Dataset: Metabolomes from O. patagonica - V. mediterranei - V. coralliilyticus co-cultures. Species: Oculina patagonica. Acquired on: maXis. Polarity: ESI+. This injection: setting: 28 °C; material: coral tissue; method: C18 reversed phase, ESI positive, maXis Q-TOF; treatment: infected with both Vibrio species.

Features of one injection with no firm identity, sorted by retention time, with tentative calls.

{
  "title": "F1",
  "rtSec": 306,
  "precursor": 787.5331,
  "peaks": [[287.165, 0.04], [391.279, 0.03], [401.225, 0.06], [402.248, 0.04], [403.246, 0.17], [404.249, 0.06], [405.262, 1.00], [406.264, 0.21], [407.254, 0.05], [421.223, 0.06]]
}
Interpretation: Best ion formula, uncertain: C44H76NaO10+. Confidence 0.53.
Peak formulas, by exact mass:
- 407.254 = C25H36NaO3+

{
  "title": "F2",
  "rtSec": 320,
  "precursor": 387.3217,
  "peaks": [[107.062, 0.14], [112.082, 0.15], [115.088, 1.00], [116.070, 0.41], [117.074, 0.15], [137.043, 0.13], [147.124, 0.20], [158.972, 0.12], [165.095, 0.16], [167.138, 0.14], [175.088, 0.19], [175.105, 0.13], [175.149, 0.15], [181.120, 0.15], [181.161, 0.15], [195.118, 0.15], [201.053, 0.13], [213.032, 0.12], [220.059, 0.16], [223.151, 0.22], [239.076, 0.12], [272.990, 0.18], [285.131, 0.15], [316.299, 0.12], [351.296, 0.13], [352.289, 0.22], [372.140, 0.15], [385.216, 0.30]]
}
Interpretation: The ion is C21H43N2O4+. This scan alone may not settle the call. Much of the strong signal is not assigned to this ion.

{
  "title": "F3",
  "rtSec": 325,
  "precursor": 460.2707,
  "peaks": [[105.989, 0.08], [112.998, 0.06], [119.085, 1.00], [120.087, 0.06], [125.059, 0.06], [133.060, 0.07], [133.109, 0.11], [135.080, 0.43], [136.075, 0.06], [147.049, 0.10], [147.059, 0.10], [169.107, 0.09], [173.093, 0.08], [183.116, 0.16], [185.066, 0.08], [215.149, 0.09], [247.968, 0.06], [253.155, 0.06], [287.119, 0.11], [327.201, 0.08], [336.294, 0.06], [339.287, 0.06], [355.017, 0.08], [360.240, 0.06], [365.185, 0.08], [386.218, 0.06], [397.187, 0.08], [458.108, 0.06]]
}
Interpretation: The ion is C26H38NO6+. This scan alone may not settle the call. Confidence 0.97.
Peak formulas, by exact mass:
- 360.240 = C18H34NO6+
- 183.116 = C14H15+
- 136.075 = C8H10NO+
- 135.080 = C9H11O+
- 125.059 = C7H9O2+
- 119.085 = C9H11+

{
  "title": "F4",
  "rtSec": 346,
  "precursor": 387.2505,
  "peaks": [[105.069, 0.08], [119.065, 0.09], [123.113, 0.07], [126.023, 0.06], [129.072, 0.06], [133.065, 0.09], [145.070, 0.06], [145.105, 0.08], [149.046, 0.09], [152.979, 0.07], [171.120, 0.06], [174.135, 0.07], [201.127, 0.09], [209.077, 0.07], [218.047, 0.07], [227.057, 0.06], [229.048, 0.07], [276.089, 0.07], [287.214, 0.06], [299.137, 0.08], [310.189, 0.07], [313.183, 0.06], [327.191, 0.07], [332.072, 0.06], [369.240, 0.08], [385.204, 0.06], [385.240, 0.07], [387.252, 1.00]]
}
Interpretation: Best ion formula, uncertain: C22H36NaO4+.

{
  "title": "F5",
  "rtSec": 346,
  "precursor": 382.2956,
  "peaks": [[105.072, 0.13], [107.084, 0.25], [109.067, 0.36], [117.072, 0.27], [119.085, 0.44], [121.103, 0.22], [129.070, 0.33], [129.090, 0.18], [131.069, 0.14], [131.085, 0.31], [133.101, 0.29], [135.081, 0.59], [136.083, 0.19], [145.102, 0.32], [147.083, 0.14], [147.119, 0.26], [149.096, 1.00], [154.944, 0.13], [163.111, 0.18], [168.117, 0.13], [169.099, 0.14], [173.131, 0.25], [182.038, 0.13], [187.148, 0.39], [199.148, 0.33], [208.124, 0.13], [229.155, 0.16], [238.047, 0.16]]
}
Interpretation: Ion C22H40NO4+, likely [M+NH4]+ of C22H36O4; structure open.

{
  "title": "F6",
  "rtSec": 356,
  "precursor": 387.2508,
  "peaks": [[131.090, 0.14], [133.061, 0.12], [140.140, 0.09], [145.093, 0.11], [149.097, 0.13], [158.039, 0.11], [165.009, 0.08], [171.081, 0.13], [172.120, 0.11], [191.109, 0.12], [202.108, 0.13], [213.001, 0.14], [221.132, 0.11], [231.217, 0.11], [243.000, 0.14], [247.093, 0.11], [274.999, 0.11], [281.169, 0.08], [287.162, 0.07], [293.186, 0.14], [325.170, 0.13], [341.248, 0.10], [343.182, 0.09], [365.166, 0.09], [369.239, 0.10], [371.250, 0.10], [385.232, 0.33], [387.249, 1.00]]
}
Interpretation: Best ion formula, uncertain: C22H36NaO4+.

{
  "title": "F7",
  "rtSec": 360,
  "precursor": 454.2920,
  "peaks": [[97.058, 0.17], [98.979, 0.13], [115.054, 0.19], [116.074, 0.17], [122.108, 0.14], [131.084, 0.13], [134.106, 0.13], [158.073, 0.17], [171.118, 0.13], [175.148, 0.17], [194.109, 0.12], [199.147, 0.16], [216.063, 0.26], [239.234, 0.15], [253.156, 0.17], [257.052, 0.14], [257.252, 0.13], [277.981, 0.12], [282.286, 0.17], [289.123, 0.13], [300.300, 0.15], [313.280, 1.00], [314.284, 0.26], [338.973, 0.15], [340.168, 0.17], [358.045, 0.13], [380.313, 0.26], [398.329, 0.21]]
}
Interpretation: Best ion formula, uncertain: C21H45NO7P+.

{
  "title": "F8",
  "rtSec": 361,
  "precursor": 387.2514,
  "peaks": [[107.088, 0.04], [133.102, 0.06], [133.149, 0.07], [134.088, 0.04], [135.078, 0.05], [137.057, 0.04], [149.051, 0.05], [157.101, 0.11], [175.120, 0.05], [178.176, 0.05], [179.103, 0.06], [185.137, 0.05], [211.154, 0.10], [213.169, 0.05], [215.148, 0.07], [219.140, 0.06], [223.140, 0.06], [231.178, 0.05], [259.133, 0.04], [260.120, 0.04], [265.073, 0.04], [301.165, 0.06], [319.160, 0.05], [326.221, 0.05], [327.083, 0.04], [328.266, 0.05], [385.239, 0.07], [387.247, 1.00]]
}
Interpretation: Small ions: 157.101 C12H13+, 133.102 C10H13+. No formula scored well. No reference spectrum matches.
